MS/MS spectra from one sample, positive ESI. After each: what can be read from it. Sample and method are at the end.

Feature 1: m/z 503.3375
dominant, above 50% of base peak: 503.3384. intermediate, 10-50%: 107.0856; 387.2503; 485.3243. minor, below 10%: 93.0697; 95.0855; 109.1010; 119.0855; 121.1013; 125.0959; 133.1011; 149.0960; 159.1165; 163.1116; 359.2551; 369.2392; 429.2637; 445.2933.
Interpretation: Ion formula probably C30H47O6+. A better scan would help confirm this. Elutes at 5.7 min.
Peak assignments: m/z 93.0697 C7H9+ | m/z 95.0855 C7H11+ | m/z 107.0856 C8H11+ | m/z 109.1010 C8H13+ | m/z 119.0855 C9H11+ | m/z 133.1011 C10H13+ | m/z 149.0960 C10H13O+ | m/z 159.1165 C12H15+ | m/z 163.1116 C11H15O+ | m/z 429.2637 C26H37O5+ loss of C4H10O | m/z 445.2933 C27H41O5+ loss of C3H6O | m/z 485.3243 C30H45O5+ loss of H2O | m/z 503.3384 precursor

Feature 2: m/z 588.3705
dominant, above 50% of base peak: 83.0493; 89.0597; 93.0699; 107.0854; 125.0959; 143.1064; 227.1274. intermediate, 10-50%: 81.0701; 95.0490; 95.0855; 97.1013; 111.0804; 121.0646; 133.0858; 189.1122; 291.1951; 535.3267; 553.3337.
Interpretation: Losses from the precursor: H2O + NH3 to 553.3337. Low-mass fragments fit 143.1064 C8H15O2+, 133.0858 C6H13O3+, 121.0646 C8H9O+, 111.0804 C7H11O+, 107.0854 C8H11+, 97.1013 C7H13+, 95.0855 C7H11+, 95.0490 C6H7O+, 93.0699 C7H9+, 89.0597 C4H9O2+, 83.0493 C5H7O+, 81.0701 C6H9+. Commonly read as 133.0858 (polyethylene glycol unit), 89.0597 (polyethylene glycol unit), though other structures fit. No formula scored well. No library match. Elutes at 5.7 min.

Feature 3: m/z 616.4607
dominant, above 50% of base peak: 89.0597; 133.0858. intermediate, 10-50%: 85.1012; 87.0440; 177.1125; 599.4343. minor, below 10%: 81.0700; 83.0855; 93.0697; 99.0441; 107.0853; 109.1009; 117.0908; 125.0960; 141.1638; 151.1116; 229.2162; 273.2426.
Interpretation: Tentatively CCCCCCCCCCOCCOCCOCCOCCOCCOCCOCCOCCOCCOCCO or a related isomer (C30H62O11, [M+NH4]+). Class: Organooxygen compounds. Elutes at 5.7 min.
Peak assignments: m/z 81.0700 C6H9+ | m/z 83.0855 C6H11+ | m/z 85.1012 C6H13+ | m/z 87.0440 C4H7O2+ | m/z 89.0597 C4H9O2+ | m/z 93.0697 C7H9+ | m/z 99.0441 C5H7O2+ | m/z 107.0853 C8H11+ | m/z 109.1009 C8H13+ | m/z 117.0908 C6H13O2+ | m/z 133.0858 C6H13O3+ | m/z 141.1638 C10H21+ | m/z 151.1116 C10H15O+ | m/z 177.1125 C8H17O4+ | m/z 229.2162 C14H29O2+ | m/z 273.2426 C16H33O3+ | m/z 599.4343 C30H63O11+ loss of NH3
Chance of each structure for C30H62O11 [M+NH4]+: 0.35 CCCCCCCCCCOCCOCCOCCOCCOCCOCCOCCOCCOCCOCCO | 0.65 not listed

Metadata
Source given for the study: Homo sapiens
Instrument: Q Exactive
Study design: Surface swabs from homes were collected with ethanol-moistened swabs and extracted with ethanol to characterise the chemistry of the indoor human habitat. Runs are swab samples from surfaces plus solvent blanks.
Material: surface swab
Extract: ethanol
Setting: house
Study: Homechem LCMS data
Keywords: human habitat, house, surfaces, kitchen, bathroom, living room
